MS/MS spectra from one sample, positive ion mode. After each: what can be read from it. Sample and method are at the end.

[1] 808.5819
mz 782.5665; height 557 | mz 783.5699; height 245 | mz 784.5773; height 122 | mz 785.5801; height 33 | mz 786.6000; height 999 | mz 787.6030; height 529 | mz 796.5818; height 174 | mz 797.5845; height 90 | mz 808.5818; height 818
Ion formula C44H84NNaO8P+; adduct and structure open. This scan alone may not settle the call.

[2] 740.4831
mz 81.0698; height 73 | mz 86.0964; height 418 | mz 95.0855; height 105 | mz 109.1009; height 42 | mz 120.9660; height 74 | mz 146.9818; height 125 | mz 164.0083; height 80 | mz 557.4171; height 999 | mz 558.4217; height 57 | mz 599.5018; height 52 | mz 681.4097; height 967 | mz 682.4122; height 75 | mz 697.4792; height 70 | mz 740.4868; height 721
Tentatively the lipid PC 30:2;O (C38H72NO9P, [M+Na]+). Confidence 0.86.
Peaks:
81.0698 = C6H9+
86.0964 = C5H12N+
95.0855 = C7H11+
109.1009 = C8H13+
146.9818 = C2H5NaO4P+
164.0083 = C2H8NNaO4P+
599.5018 = C37H68NaO4+
681.4097 = C35H63NaO9P+
697.4792 = C37H71NaO8P+
740.4868 = C38H72NNaO9P+ (precursor)

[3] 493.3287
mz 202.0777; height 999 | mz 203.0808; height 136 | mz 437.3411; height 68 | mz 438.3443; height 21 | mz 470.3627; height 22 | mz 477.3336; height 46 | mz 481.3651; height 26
Tentative composition C30H46NaO4+. This scan alone may not settle the call. Confidence 0.89.
Peaks:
202.0777 = C16H10+•

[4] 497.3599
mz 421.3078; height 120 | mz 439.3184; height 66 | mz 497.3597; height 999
Tentative composition C30H50NaO4+. This scan alone may not settle the call. Confidence 0.87.
Peaks:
421.3078 = C27H42NaO2+
439.3184 = C27H44NaO3+
497.3597 = C30H50NaO4+ (precursor)

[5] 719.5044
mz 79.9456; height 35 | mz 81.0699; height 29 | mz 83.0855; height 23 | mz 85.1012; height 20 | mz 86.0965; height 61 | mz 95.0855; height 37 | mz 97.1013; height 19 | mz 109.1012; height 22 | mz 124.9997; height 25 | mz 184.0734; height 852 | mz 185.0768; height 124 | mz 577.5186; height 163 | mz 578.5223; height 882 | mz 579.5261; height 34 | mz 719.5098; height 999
Tentative composition C38H73NO9P+. Class: Glycerophospholipids. The selected precursor is its M+1 isotope peak. Confidence 0.87.

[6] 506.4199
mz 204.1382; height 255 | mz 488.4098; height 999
Ion formula C31H56NO4+; adduct and structure open. Confidence 0.97.
Peaks:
204.1382 = C13H18NO+
488.4098 = C31H54NO3+

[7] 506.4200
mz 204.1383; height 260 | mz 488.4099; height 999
Ion formula C31H56NO4+; adduct and structure open. Confidence 0.97.
Peaks:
204.1383 = C13H18NO+
488.4099 = C31H54NO3+

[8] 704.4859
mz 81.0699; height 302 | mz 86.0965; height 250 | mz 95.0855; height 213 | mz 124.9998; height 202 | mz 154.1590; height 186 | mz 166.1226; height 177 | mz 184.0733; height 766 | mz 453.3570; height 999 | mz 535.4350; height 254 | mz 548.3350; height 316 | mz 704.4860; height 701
Ranked ion formulas (unconfirmed): C37H71NO9P+ (100% of fragment height); C42H67NNaO6+ (100% of fragment height). Top candidate: [M+H]+ of C37H70NO9P. Under C37H71NO9P+: main product ions: 548.3350 C27H51NO8P+, 535.4350 C33H59O5+, 453.3570 C27H49O5+, 184.0733 C5H15NO4P+, 166.1226 C10H16NO+, 154.1590 C10H20N+, 124.9998 C2H6O4P+, 95.0855 C7H11+, 86.0965 C5H12N+, 81.0699 C6H9+.

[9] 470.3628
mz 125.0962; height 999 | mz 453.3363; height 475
Ion formula C30H48NO3+; adduct and structure open. Confidence 0.99.
Peaks:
125.0962 = C8H13O+
453.3363 = C30H45O3+

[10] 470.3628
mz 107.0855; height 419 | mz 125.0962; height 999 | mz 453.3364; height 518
Ion formula C30H48NO3+; adduct and structure open. Class: Prenol lipids. Confidence 0.99.
Peaks:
107.0855 = C8H11+
125.0962 = C8H13O+
453.3364 = C30H45O3+

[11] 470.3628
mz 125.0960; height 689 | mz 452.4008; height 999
Ion formula C30H48NO3+; adduct and structure open. This scan alone may not settle the call. Some main peaks are unassigned, so the spectrum may be mixed.

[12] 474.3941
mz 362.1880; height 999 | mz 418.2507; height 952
Ion formula C30H52NO3+; adduct and structure open. This scan alone may not settle the call. Some main peaks are unassigned, so the spectrum may be mixed.

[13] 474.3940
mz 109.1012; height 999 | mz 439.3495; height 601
Ion formula C30H52NO3+; adduct and structure open. This scan alone may not settle the call. Confidence 0.98.
Peaks:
109.1012 = C8H13+

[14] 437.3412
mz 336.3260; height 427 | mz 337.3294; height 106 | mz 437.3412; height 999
Tentative composition C30H45O2+. This scan alone may not settle the call.

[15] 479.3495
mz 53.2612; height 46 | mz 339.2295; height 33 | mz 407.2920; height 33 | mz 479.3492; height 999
Tentative composition C30H48NaO3+. This ion alone may not settle the call. Confidence 0.89.
Peaks:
339.2295 = C21H32NaO2+
407.2920 = C26H40NaO2+
479.3492 = C30H48NaO3+ (precursor)

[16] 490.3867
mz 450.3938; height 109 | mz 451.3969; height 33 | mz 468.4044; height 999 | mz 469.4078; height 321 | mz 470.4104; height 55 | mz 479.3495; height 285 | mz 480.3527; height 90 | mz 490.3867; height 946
Ion formula C28H53NNaO4+; adduct and structure open. This ion alone may not settle the call. Some main peaks are unassigned, so the spectrum may be mixed.

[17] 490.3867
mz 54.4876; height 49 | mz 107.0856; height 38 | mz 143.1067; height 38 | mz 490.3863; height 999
Tentative composition C28H53NNaO4+. This ion alone may not settle the call. Confidence 0.87.
Peaks:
107.0856 = C8H11+
143.1067 = C8H15O2+
490.3863 = C28H53NNaO4+ (precursor)

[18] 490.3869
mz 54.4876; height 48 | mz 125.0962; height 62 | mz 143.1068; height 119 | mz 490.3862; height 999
Tentative composition C28H53NNaO4+. This ion alone may not settle the call. Confidence 0.87.
Peaks:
125.0962 = C8H13O+
143.1068 = C8H15O2+
490.3862 = C28H53NNaO4+ (precursor)

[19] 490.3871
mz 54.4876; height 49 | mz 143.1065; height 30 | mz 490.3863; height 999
Tentative composition C30H52NO4+. This scan alone may not settle the call.

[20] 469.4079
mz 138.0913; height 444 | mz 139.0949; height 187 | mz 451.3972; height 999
Ion formula C28H54NO4+; adduct and structure open. The selected precursor is its M+1 isotope peak.

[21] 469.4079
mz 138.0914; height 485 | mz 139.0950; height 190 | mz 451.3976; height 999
Ion formula C28H54NO4+; adduct and structure open. The selected precursor is its M+1 isotope peak.

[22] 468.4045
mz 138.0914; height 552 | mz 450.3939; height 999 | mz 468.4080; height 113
Ion formula C28H54NO4+; adduct and structure open. Confidence 0.95.
Peaks:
138.0914 = C8H12NO+
450.3939 = C28H52NO3+
468.4080 = C28H54NO4+ (precursor)
